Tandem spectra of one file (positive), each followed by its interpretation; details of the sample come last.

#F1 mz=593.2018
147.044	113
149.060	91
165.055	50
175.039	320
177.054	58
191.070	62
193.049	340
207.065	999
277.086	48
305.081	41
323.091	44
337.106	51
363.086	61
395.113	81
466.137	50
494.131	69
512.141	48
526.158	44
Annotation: Ion formula probably C32H33O11+. This ion alone may not settle the call. Retention time: 5.2 min.
Peak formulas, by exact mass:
395.113 = C22H19O7+
363.086 = C21H15O6+
305.081 = C19H13O4+
277.086 = C18H13O3+
207.065 = C11H11O4+
193.049 = C10H9O4+
191.070 = C11H11O3+
177.054 = C10H9O3+
175.039 = C10H7O3+
165.055 = C9H9O3+
149.060 = C9H9O2+
147.044 = C9H7O2+

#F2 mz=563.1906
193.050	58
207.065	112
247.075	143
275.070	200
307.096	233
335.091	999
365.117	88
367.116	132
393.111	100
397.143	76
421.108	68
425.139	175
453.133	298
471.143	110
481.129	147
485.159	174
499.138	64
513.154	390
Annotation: Ion formula probably C31H31O10+. Retention time: 5.3 min.
Peak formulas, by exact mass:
513.154 = C30H25O8+
499.138 = C29H23O8+
485.159 = C29H25O7+
481.129 = C29H21O7+
471.143 = C28H23O7+
453.133 = C28H21O6+
425.139 = C27H21O5+
397.143 = C26H21O4+
365.117 = C25H17O3+
335.091 = C20H15O5+
307.096 = C19H15O4+
275.070 = C18H11O3+
247.075 = C17H11O2+
207.065 = C11H11O4+
193.050 = C10H9O4+

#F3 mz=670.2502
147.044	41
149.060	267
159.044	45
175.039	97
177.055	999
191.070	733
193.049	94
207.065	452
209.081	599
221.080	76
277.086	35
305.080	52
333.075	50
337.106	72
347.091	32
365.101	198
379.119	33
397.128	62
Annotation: C34H40NO13+; most likely C34H36O13 as [M+NH4]+. No structure assigned. Retention time: 5.2 min.
Peak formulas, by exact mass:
397.128 = C22H21O7+
365.101 = C21H17O6+
333.075 = C20H13O5+
305.080 = C19H13O4+
221.080 = C12H13O4+
209.081 = C11H13O4+
207.065 = C11H11O4+
193.049 = C10H9O4+
191.070 = C11H11O3+
177.055 = C10H9O3+
175.039 = C10H7O3+
159.044 = C10H7O2+
149.060 = C9H9O2+
147.044 = C9H7O2+

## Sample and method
Organism or sample type: Stachytarpheta cayennensis
Mass spectrometer: Q Exactive
Sample metadata: extract: methanol-water (4:1); material: plant; method: C18 reverse phase, positive mode, Q Exactive; latitude and longitude as deposited: 21.64 N, 158.05 W
Study: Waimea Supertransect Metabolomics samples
